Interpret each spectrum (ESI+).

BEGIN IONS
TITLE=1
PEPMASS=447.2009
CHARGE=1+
95.0856 43 C7H11+
105.0700 47 C8H9+
119.0855 45 C9H11+
123.0803 45 C8H11O+
355.1905 46 C22H27O4+ (C2H4O4 lost)
369.1695 50 C22H25O5+ (C2H6O3 lost)
383.1840 60
411.1794 46 C24H27O6+ (2 H2O lost)
429.1376 71
429.1945 100
END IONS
Tentative composition C24H31O8+. Retention time: 7.0 min.

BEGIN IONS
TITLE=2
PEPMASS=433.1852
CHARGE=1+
119.0857 6 C9H11+
157.1012 6 C12H13+
323.1641 6 C21H23O3+
351.1965 6
369.1694 7 C22H25O5+ (CH2O2 + H2O lost)
387.1813 7 C22H27O6+ (CH2O2 lost)
397.2014 7
415.1668 11
415.2132 9
433.1878 100 C23H29O8+ precursor
END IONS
Ion C23H29O8+, likely [M+H]+ of C23H28O8; structure open. A better scan would help confirm this. Retention time: 7.0 min.

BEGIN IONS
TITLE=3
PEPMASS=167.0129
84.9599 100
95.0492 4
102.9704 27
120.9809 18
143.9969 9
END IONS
Likely inorganic or metal-containing ion. Retention time: 7.1 min.

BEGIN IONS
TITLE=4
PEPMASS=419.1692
107.0854 9 C8H11+
295.1696 7 C20H23O2+
341.1760 8
355.1914 10
373.2018 7
383.1878 9
387.1413 8
401.1584 8
401.2019 13
419.1683 100 C22H27O8+ precursor
END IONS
Tentative composition C22H27O8+. A better scan would help confirm this. Retention time: 7.1 min.

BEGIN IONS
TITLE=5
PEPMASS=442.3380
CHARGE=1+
115.0755 8 C6H11O2+
117.0912 100 C6H13O2+
175.1332 35 C9H19O3+
233.1751 11 C12H25O4+
361.1588 4
389.2013 5
401.1548 7
407.1614 6
407.2154 7
425.3099 10 C21H45O8+ (NH3 lost)
END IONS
Likely PPG (7), CC(O)COC(C)COC(C)COC(C)COC(C)COC(C)COC(C)CO (C21H44O8, [M+NH4]+). Retention time: 7.1 min.
Candidates for C21H44O8 [M+NH4]+, with the chance of each: PPG (7), CC(O)COC(C)COC(C)COC(C)COC(C)COC(C)COC(C)CO, p=72% | CC(O)COCC(C)OCC(C)OCC(C)OCC(C)OCC(C)OCC(C)O, p=4% | other, p=24%

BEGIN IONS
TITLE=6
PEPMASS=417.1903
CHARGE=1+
107.0858 8 C8H11+
133.1014 8 C10H13+
145.1014 8 C11H13+
173.0966 7 C12H13O+
311.1649 7 C20H23O3+
339.1584 9 C21H23O4+ (C2H6O3 lost)
353.1748 13 C22H25O4+ (CH2O2 + H2O lost)
371.1862 8 C22H27O5+ (CH2O2 lost)
399.1785 20
417.1900 100 C23H29O7+ precursor
END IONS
Composition C23H29O7+; not identified further. Retention time: 7.1 min.

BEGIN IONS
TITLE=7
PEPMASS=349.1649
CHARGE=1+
243.1391 30
257.1535 34 C17H21O2+ (C2H4O4 lost)
285.1491 38 C18H21O3+ (CH2O2 + H2O lost)
285.1850 26
303.1595 49 C18H23O4+ (CH2O2 lost)
303.1959 28
313.1439 29 C19H21O4+ (2 H2O lost)
331.1540 56 C19H23O5+ (H2O lost)
331.1913 39
349.1642 100 C19H25O6+ precursor
END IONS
Ion C19H25O6+, likely [M+H]+ of C19H24O6; structure open. Retention time: 7.1 min.

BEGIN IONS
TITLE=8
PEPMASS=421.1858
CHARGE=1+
107.0854 13 C8H11+
109.0648 14 C7H9O+
121.1010 13 C9H13+
297.1490 17 C19H21O3+
311.1647 13 C20H23O3+
343.1546 13 C20H23O5+ (C2H6O3 lost)
357.1689 16 C21H25O5+ (CH2O2 + H2O lost)
385.1586 16
403.1717 29
421.1883 100 C22H29O8+ precursor
END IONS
Ion C22H29O8+, likely [M+H]+ of C22H28O8; structure open. Retention time: 7.1 min.

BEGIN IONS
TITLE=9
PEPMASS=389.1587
157.1012 6 C12H13+
283.1701 6
297.1851 8
311.1278 6 C19H19O4+ (H7NaO3 lost)
325.1803 10
343.1915 12
353.1752 8
371.1472 7 C19H24NaO6+ (H2O lost)
371.1860 17
389.1575 100 C19H26NaO7+ precursor
END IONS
Tentative composition C19H26NaO7+. Retention time: 7.1 min.

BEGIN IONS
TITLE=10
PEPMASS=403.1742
119.0857 5 C9H11+
195.1174 5 C15H15+
297.1490 6 C19H21O3+
339.1596 7
341.1754 7
357.1682 6 C19H26NaO5+ (CH2O2 lost)
367.1915 5
385.1594 11
385.2087 9
403.1737 100 C20H28NaO7+ precursor
END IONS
Tentative composition C20H28NaO7+. A better scan would help confirm this. Retention time: 7.1 min.

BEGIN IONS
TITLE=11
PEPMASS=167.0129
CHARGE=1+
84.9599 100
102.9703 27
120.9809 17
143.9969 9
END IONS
Likely inorganic or metal-containing ion. Retention time: 7.2 min.

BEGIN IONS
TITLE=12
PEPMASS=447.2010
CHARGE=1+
119.0857 9 C9H11+
123.0806 7 C8H11O+
173.0966 8 C12H13O+
175.1118 7 C12H15O+
187.1116 8 C13H15O+
383.1871 10
401.1956 8 C23H29O6+ (CH2O2 lost)
411.1765 11
429.1915 14 C24H29O7+ (H2O lost)
447.1999 100 C24H31O8+ precursor
END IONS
Ion C24H31O8+, likely [M+H]+ of C24H30O8; structure open. Retention time: 7.2 min.

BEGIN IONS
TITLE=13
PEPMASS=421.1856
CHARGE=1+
107.0858 12 C8H11+
145.1014 13 C11H13+
171.1170 14 C13H15+
269.1545 12 C18H21O2+
311.1646 14 C20H23O3+
357.1698 16 C21H25O5+ (CH2O2 + H2O lost)
375.1807 12 C21H27O6+ (CH2O2 lost)
385.1620 12
403.1714 20
421.1881 100 C22H29O8+ precursor
END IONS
Ion C22H29O8+, likely [M+H]+ of C22H28O8; structure open. Retention time: 7.2 min.
Candidates for C22H28O8 [M+H]+, with the chance of each: CC1CC12C(=O)C1=C(C(=O)C2O)C2(C)CCCC(C)(CC(=O)O)C2C(O)C1OC=O, p=10% | other, p=90%

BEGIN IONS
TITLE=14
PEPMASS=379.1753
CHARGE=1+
255.1386 35 C17H19O2+
283.1332 27 C18H19O3+ (C2H8O4 lost)
297.1495 27 C19H21O3+ (CH6O4 lost)
301.1442 34 C18H21O4+ (C2H6O3 lost)
315.1599 37 C19H23O4+ (CH2O2 + H2O lost)
319.1548 40 C18H23O5+ (C2H4O2 lost)
333.1703 32 C19H25O5+ (CH2O2 lost)
343.1540 38 C20H23O5+ (2 H2O lost)
361.1624 50
379.1743 100 C20H27O7+ precursor
END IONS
Ion C20H27O7+, likely [M+H]+ of C20H26O7; structure open. Retention time: 7.2 min.

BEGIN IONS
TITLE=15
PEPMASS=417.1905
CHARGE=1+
119.0857 8 C9H11+
121.1014 7 C9H13+
197.1325 7 C15H17+
311.1650 7 C20H23O3+
353.1752 12 C22H25O4+ (CH2O2 + H2O lost)
371.1865 7 C22H27O5+ (CH2O2 lost)
381.1675 10
399.1412 9
399.1816 14 C23H27O6+ (H2O lost)
417.1904 100 C23H29O7+ precursor
END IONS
Ion C23H29O7+, likely [M+H]+ of C23H28O7; structure open. Retention time: 7.2 min.

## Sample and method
Source given for the study: environmental samples
Instrument: Q Exactive
This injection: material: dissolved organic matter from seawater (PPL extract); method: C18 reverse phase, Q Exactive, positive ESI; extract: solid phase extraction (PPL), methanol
Project: Lab ETNP 2017 and 2018
